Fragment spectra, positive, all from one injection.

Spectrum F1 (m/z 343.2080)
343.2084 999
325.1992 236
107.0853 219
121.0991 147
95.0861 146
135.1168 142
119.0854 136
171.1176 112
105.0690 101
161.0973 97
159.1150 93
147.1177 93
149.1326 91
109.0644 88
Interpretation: Tentative composition C16H32NaO6+. This scan alone may not settle the call. Confidence 0.81. RT 3.7 min.
Fragment ions: 343.2084 C16H32NaO6+ precursor | 325.1992 C16H30NaO5+ | 171.1176 C13H15+ | 149.1326 C11H17+ | 147.1177 C11H15+ | 135.1168 C10H15+ | 119.0854 C9H11+ | 109.0644 C7H9O+ | 107.0853 C8H11+ | 105.0690 C8H9+ | 95.0861 C7H11+

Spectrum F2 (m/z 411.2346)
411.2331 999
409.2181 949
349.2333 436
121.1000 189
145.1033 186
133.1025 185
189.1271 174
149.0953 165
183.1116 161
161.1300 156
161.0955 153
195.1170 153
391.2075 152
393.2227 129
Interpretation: Tentative composition C20H36NaO7+. RT 3.8 min.

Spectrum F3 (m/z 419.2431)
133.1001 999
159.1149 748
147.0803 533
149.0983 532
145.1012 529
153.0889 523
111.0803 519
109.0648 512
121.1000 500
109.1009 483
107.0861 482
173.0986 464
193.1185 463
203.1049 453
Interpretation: Ion formula C24H35O6+; adduct and structure open. RT 3.6 min.

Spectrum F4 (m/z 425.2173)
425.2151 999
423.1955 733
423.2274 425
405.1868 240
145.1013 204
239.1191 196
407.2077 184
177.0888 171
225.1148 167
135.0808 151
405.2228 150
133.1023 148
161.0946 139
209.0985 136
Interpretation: Tentative composition C22H33O8+. RT 3.6 min.

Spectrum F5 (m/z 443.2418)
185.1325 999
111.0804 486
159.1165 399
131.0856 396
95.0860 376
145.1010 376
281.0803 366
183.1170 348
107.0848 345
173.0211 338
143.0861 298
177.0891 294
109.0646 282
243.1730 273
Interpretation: Tentative composition C26H35O6+. Confidence 0.84. RT 3.9 min.
Fragment ions: 243.1730 C17H23O+ | 185.1325 C14H17+ | 183.1170 C14H15+ | 159.1165 C12H15+ | 143.0861 C11H11+ | 131.0856 C10H11+ | 111.0804 C7H11O+ | 109.0646 C7H9O+ | 107.0848 C8H11+ | 95.0860 C7H11+

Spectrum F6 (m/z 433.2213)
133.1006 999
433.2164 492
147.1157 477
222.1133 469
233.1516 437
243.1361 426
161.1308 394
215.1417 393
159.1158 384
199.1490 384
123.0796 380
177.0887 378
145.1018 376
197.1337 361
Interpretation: Ion formula C24H33O7+; adduct and structure open. RT 3.6 min.

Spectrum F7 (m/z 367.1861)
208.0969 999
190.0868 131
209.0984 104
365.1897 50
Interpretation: Tentative composition C18H27N2O6+. This scan alone may not settle the call. Confidence 0.83. RT 3.9 min.
Fragment ions: 208.0969 C11H14NO3+ | 190.0868 C11H12NO2+

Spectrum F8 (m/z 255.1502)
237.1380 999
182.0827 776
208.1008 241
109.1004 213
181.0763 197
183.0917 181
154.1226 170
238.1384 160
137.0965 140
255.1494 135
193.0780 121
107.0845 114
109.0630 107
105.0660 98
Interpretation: By mass alone: 137.0965 C9H13O+, 109.1004 C8H13+, 105.0660 C3H9N2O2+. No formula scored well. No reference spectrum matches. RT 3.4 min.

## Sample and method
Species: Atta texana
Mass spectrometer: maXis
Material: fungus garden
Extract: dichloromethane-methanol (2:1)
Method: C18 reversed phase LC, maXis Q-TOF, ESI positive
Setting: fungus garden layer A
Dataset: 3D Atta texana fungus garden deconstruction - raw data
